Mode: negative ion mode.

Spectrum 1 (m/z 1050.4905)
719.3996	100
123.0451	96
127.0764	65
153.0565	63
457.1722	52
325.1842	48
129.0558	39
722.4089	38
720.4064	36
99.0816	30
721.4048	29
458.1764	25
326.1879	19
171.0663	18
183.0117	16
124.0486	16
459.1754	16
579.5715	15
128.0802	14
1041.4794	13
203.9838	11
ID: Low-mass fragments fit 153.0565 C8H9O3-, 129.0558 C6H9O3-, 127.0764 C7H11O2-, 123.0451 C7H7O2-, 99.0816 C6H11O-. CE 27.5.

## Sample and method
Organism listed for the study: Bletilla striata
Instrument: Q Exactive
Dataset: Reference metabolome of Bletilla striata, several tissues, redundant spectra removed
